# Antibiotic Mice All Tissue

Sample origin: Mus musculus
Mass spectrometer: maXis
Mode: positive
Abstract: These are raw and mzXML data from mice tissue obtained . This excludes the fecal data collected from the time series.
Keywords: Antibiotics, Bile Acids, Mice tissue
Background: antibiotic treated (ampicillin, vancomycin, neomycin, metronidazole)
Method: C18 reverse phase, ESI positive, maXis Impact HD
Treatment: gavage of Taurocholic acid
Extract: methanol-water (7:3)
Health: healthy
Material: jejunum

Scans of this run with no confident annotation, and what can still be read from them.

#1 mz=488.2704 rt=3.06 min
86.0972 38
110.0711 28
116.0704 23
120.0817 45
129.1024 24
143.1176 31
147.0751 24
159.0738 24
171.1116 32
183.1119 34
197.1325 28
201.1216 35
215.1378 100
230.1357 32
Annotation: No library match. Formula: undetermined. Fragments with one fitting formula: 147.0751 C5H11N2O3+, 120.0817 C8H10N+, 116.0704 C5H10NO2+, 86.0972 C5H12N+.

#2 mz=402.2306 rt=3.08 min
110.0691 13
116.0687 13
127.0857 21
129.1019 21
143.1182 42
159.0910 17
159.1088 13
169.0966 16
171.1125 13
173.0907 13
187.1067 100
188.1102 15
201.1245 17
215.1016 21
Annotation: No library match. Formula: undetermined. Fragments with one fitting formula: 159.0910 C10H11N2+, 143.1182 C7H15N2O+.

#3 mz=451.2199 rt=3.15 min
110.0691 36
116.0670 21
120.0792 100
129.1012 35 C6H13N2O+
130.0487 27 C5H8NO3+
141.0648 21 C6H9N2O2+
156.0727 21
158.0897 24
159.0730 30
166.0859 22 C9H12NO2+
175.1120 27 C12H15O+
177.0999 34
187.0666 22
187.1038 26
Annotation: Best ion formula, uncertain: C21H31N4O7+. A better scan would help confirm this. Confidence 0.70.

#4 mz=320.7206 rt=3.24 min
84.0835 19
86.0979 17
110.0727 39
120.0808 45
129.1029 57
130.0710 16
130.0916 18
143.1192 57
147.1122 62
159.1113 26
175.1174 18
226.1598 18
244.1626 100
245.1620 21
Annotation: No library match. Formula: undetermined. Fragments with one fitting formula: 120.0808 C8H10N+.

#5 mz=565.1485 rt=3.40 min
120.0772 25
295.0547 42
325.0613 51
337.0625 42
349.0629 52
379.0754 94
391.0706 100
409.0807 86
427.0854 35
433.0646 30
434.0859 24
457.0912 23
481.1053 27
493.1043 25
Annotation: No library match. Candidate ion formulas, none certain: C21H29N2O16+ (score 0.12, explains 100%).

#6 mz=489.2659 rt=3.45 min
86.0944 24
102.0536 22
116.0699 17 C5H10NO2+
129.1017 25 C6H13N2O+
183.1539 35
197.1309 24 C15H17+
201.1241 22 C9H17N2O3+
211.1456 24
215.1416 24 C15H19O+
217.0867 17 C13H13O3+
229.1174 19 C10H17N2O4+
279.1342 100 C14H19N2O4+
280.1415 23 C14H20N2O4+•
376.1904 47 C24H26NO3+ (CH11N3O3 lost)
Annotation: Best ion formula, uncertain: C25H37N4O6+. A better scan would help confirm this. Confidence 0.57.

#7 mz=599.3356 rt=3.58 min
129.1006 24
155.0805 47 C7H11N2O2+
156.0745 34
183.1488 31 C10H19N2O+
197.1265 20
201.1192 19
243.1362 17
256.1330 28 C16H18NO2+
284.1235 100 C12H18N3O5+
285.1254 23
369.2137 24
397.2102 68 C18H29N4O6+
486.2512 39 C21H36N5O8+ (C6H11NO lost)
599.3414 29 C27H47N6O9+ (precursor)
Annotation: C27H47N6O9+; most likely C27H46N6O9 as [M+H]+. No structure assigned. Confidence 0.77.

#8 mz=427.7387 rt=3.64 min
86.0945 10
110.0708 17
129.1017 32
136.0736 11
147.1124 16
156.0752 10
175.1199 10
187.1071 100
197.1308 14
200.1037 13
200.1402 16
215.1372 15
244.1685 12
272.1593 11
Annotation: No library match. Formula: undetermined.
